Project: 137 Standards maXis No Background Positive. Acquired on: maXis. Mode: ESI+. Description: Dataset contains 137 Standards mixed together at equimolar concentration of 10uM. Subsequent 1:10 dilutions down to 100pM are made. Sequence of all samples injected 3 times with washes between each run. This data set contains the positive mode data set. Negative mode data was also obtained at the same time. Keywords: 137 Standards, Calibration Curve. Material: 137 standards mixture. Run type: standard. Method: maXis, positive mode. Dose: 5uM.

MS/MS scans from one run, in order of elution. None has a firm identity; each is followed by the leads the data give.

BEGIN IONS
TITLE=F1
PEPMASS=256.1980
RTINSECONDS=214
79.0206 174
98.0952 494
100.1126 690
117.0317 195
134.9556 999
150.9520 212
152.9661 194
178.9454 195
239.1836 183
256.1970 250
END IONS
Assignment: No annotation.

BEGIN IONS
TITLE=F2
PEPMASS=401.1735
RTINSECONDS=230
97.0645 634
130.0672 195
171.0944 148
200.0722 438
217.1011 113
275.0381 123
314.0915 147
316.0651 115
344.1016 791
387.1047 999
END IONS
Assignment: Ion C18H29N2O6S+, likely [M+H]+ of C18H28N2O6S; structure open.

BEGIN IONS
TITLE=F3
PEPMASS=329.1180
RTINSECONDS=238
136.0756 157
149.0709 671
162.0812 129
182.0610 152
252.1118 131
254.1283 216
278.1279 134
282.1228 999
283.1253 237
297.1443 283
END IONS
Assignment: Fragments with one fitting formula: 136.0756 C8H10NO+.

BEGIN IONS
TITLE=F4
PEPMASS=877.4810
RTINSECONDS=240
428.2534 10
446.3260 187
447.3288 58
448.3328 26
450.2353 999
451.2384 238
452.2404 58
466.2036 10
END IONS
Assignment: Likely Ranolazine, COc1ccccc1OCC(O)CN1CCN(CC(=O)Nc2c(C)cccc2C)CC1 or a close isomer (C24H33N3O4, [2M+Na]+). Another ion of the same compound would help confirm this. (p = 0.71)

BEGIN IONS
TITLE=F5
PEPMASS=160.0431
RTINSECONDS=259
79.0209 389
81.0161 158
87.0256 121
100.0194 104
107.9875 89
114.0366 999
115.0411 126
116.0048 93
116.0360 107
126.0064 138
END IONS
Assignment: Tentative composition C6H10NO2S+. (p = 0.55).
Fragment ions: 79.0209: C2H7OS+ loss of C4H3NO; 87.0256: C4H7S+ loss of C2H3NO2; 114.0366: C5H8NS+ loss of CH2O2

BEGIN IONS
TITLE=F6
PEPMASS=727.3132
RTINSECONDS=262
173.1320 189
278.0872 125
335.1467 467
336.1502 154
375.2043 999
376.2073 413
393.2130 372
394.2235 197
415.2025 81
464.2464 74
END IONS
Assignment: Candidate ion formulas, none certain: C30H51N2O18+ (87% of fragment height). If C30H51N2O18+: peaks explained: 464.2464 C21H38NO10+, 375.2043 C24H27N2O2+, 335.1467 C18H23O6+, 278.0872 C10H16NO8+, 173.1320 C13H17+.

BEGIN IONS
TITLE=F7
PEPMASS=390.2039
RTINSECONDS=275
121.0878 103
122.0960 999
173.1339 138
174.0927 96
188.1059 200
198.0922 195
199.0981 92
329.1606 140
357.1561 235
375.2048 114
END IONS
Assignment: Fragments with one fitting formula: 122.0960 C8H12N+.

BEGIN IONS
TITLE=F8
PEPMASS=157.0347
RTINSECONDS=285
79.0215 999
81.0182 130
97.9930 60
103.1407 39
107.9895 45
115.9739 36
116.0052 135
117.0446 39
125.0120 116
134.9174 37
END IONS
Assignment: Ion formula C4H13O2S2+; adduct and structure open. This scan alone may not settle the call. (p = 0.91).
Fragment ions: 79.0215: C2H7OS+ loss of C2H6OS

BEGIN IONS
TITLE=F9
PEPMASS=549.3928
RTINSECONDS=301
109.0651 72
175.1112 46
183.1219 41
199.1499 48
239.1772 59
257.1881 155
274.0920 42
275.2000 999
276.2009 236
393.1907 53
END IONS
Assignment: Tentative composition C36H53O4+. (p = 0.84).
Fragment ions: 109.0651: C7H9O+; 175.1112: C12H15O+; 257.1881: C18H25O+; 275.2000: C18H27O2+

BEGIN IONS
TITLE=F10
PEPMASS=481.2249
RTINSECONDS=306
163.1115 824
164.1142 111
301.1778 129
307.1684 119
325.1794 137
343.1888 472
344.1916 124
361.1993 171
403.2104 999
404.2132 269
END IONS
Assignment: Fragments with one fitting formula: 163.1115 C11H15O+.

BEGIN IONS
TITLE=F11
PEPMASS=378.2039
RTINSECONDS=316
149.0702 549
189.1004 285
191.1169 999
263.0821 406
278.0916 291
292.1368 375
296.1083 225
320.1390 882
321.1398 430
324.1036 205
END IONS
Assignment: Unknown.

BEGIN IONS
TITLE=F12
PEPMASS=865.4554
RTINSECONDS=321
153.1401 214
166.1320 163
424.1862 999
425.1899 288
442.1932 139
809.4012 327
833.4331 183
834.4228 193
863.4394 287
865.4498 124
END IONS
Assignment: Not annotated.

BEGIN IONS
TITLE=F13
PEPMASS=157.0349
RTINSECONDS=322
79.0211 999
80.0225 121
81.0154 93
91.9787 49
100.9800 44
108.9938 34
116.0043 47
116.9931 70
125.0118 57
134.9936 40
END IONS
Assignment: Tentative composition C4H13O2S2+. This spectrum alone may not be enough to confirm it. (p = 0.83).
Fragment ions: 79.0211: C2H7OS+ loss of C2H6OS

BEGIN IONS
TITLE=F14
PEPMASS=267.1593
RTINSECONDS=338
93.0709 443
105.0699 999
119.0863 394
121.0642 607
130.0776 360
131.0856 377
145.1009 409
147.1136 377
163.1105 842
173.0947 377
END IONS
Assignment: Ion formula C15H23O4+; adduct and structure open.

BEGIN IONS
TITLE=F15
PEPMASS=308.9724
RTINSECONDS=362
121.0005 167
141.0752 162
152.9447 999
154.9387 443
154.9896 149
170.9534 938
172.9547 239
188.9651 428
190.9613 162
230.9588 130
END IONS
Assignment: Reads as inorganic or metal-containing ion. (p = 0.65)

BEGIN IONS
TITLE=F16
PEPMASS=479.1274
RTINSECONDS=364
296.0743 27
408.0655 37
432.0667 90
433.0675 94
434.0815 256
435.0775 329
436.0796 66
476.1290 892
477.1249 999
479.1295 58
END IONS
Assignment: Reads as metal adduct ion. (p = 0.57)

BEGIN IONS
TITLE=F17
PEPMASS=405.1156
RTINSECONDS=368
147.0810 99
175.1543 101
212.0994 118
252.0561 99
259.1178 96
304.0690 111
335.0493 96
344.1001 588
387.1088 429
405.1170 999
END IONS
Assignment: Tentatively Tosufloxacin, NC1CCN(c2nc3c(cc2F)c(=O)c(C(=O)O)cn3-c2ccc(F)cc2F)C1 (C19H15F3N4O3, [M+H]+).

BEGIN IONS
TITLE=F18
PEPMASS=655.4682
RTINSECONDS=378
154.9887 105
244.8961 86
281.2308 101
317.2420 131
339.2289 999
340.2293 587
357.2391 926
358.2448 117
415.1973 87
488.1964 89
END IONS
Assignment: [2M+Na]+ of C21H32O2; a weak lead is pregnenolone, CC(=O)C1CCC2C3CC=C4CC(O)CCC4(C)C3CCC12C or something close to it. Likely class: Steroids and steroid derivatives. Another ion of the same compound would help confirm this. (p = 0.55).
Fragment ions: 339.2289: C21H32NaO2+; 357.2391: C21H34NaO3+

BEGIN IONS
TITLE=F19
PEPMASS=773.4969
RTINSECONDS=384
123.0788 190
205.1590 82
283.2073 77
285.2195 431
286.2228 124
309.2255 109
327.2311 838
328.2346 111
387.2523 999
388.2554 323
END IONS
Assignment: [2M+H]+ of C24H34O4; a weak lead is Medroxyprogesterone acetate, CC(=O)OC1(C(C)=O)CCC2C3CC(C)C4=CC(=O)CCC4(C)C3CCC21C or something close to it. Another ion of the same compound would help confirm this. (p = 0.67).
Fragment ions: 205.1590: C14H21O+; 285.2195: C20H29O+; 309.2255: C15H33O6+; 327.2311: C22H31O2+; 387.2523: C24H35O4+

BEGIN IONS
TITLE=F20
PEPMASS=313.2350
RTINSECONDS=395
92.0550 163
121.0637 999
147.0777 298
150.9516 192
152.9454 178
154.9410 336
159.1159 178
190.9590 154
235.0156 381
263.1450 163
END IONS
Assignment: No annotation.

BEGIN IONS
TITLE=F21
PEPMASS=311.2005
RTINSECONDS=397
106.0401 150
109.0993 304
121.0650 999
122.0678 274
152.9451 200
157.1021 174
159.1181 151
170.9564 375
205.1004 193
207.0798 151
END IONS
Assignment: Tentative composition C21H27O2+. Much of the strong signal is not assigned to this ion.

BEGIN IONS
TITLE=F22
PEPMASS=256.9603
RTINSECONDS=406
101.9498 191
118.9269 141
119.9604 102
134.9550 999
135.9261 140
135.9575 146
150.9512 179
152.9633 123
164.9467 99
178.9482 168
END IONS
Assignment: Reads as inorganic or metal-containing ion. (p = 0.65)

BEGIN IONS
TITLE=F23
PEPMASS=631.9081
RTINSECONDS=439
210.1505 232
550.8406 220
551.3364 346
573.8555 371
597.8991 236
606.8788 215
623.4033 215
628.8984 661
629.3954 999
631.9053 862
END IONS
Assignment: Unassigned.

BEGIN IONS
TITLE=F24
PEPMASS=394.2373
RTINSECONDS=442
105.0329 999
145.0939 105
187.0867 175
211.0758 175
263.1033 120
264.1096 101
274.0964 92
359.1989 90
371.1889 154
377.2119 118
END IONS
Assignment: Tentatively estradiol benzoate, CC12CCC3c4ccc(OC(=O)c5ccccc5)cc4CCC3C1CCC2O (C25H28O3, [M+NH4]+). Likely class: Steroids and steroid derivatives. (p = 0.56).
Fragment ions: 105.0329: C7H5O+; 211.0758: C14H11O2+; 359.1989: C25H27O2+ loss of H2O + NH3; 377.2119: C25H29O3+ loss of NH3
Structure candidates, most likely first: estradiol benzoate, CC12CCC3c4ccc(OC(=O)c5ccccc5)cc4CCC3C1CCC2O as [M+NH4]+, p=0.56; Acidissiminol, CC(C)=CCC(O)C(C)=CCOc1ccc(CCNC(=O)c2ccccc2)cc1 as [M+H]+, p=0.04; CC12CCC3c4ccc(OC(=O)c5ccccc5)cc4CCC3C1CC(O)C2 as [M+NH4]+, p=0.04; none of these, p=0.36

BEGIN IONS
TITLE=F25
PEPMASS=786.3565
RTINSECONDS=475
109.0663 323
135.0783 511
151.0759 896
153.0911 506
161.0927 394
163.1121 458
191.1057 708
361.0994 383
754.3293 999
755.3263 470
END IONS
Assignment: [M+H]+ of C43H51N3O11, probably Rifaximin, COC1C=COC2(C)Oc3c(C)c(O)c4c(O)c(c5c(nc6cc(C)ccn65)c4c3C2=O)NC(=O)C(C)=CC=CC(C)C(O)C(C)C(O)C(C)C(OC(C)=O)C1C. (p = 0.75).
Fragment ions: 135.0783: C7H9N3+•; 151.0759: C9H11O2+; 153.0911: C9H13O2+; 163.1121: C11H15O+; 191.1057: C12H15O2+; 754.3293: C42H48N3O10+ loss of CH4O
Structure candidates for C43H51N3O11 [M+H]+, most likely first: Rifaximin, COC1C=COC2(C)Oc3c(C)c(O)c4c(O)c(c5c(nc6cc(C)ccn65)c4c3C2=O)NC(=O)C(C)=CC=CC(C)C(O)C(C)C(O)C(C)C(OC(C)=O)C1C, p=0.75; COC1C=COC2(C)Oc3c(C)c(O)c4c(c3C2=O)C(N)=C(Nc2ccccc2)C(=NC(=O)C(C)=CC=CC(C)C(O)C(C)C(O)C(C)C(OC(C)=O)C1C)C4=O, p=0.07; CCc1ccn2c(c1)nc1c3c4c5cc(O)c3c(O)c(c12)NC(=O)C(C)=CC=CC(C)C(O)C(C)C(O)C(C)C(OC(C)=O)C(C)C(OC)C=COC(C)(O5)C4=O, p=0.03; none of these, p=0.15

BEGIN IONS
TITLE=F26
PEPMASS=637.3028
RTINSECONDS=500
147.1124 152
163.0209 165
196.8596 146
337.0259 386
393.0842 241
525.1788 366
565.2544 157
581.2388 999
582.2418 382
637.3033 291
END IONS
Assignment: Tentative composition C23H46N6NaO13+. (p = 0.66).
Fragment ions: 147.1124: C6H15N2O2+; 581.2388: C19H38N6NaO13+ loss of C4H8; 637.3033: precursor
Structure candidates for C23H46N6O13 [M+Na]+, most likely first: Neomycin, NCC1OC(OC2C(CO)OC(OC3C(O)C(N)CC(N)C3OC3OC(CN)C(O)C(O)C3N)C2O)C(N)C(O)C1O, p=0.26; none of these, p=0.74

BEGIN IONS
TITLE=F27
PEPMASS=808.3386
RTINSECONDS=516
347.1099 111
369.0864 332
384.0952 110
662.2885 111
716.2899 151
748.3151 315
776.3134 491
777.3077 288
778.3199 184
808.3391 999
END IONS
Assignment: Tentatively Rifaximin, COC1C=COC2(C)Oc3c(C)c(O)c4c(O)c(c5c(nc6cc(C)ccn65)c4c3C2=O)NC(=O)C(C)=CC=CC(C)C(O)C(C)C(O)C(C)C(OC(C)=O)C1C (C43H51N3O11, [M+Na]+). (p = 0.69).
Fragment ions: 748.3151: C41H47N3NaO9+ loss of C2H4O2; 776.3134: C42H47N3NaO10+ loss of CH4O; 808.3391: precursor
Structure candidates for C43H51N3O11 [M+Na]+, most likely first: Rifaximin, COC1C=COC2(C)Oc3c(C)c(O)c4c(O)c(c5c(nc6cc(C)ccn65)c4c3C2=O)NC(=O)C(C)=CC=CC(C)C(O)C(C)C(O)C(C)C(OC(C)=O)C1C, p=0.69; COC1C=COC2(C)Oc3c(C)c(O)c4c(c3C2=O)C(=N)C(Nc2ccccc2)=C(NC(=O)C(C)=CC=CC(C)C(O)C(C)C(O)C(C)C(OC(C)=O)C1C)C4=O, p=0.09; COC1C=COC2(C)Oc3c(C)c(O)c4c(O)c(c5c(nc6c(C)cccn65)c4c3C2=O)NC(=O)C(C)=CC=CC(C)C(O)C(C)C(O)C(C)C(OC(C)=O)C1C, p=0.04; COC1C=COC2(C)Oc3c(C)c(O)c4c(O)c(c5c(nc6ccc(C)cn65)c4c3C2=O)NC(=O)C(C)=CC=CC(C)C(O)C(C)C(O)C(C)C(OC(C)=O)C1C, p=0.03; CCc1ccn2c(c1)nc1c3c4c5cc(O)c3c(O)c(c12)NC(=O)C(C)=CC=CC(C)C(O)C(C)C(O)C(C)C(OC(C)=O)C(C)C(OC)C=COC(C)(O5)C4=O, p=0.03; none of these, p=0.12

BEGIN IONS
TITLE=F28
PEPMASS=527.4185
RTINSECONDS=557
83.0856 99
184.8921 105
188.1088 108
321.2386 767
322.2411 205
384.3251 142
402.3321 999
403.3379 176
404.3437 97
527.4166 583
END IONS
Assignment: Tentative composition C31H56N2NaO3+. (p = 0.56).
Fragment ions: 83.0856: C6H11+; 321.2386: C18H34NaO3+; 384.3251: C26H42NO+; 402.3321: C24H45NNaO2+; 527.4166: precursor

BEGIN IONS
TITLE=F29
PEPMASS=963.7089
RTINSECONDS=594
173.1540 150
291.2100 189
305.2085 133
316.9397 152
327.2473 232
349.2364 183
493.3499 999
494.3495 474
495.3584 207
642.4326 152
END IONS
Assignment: Ion formula C54H100NaO12+; adduct and structure open. This scan alone may not settle the call. (p = 0.97).
Fragment ions: 173.1540: C10H21O2+; 291.2100: C22H27+; 305.2085: C17H30NaO3+; 349.2364: C21H33O4+

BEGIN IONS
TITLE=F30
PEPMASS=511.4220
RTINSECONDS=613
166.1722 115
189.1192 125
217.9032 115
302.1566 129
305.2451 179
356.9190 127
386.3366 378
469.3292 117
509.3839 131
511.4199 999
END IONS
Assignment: Tentative composition C31H56N2NaO2+. Another ion of the same compound would help confirm this.

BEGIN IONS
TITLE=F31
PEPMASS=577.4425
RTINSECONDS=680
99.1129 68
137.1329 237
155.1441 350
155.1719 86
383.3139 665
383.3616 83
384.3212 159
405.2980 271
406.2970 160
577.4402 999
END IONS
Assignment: Tentative composition C33H62NaO6+.
Fragment ions: 137.1329: C10H17+; 405.2980: C23H42NaO4+; 577.4402: precursor
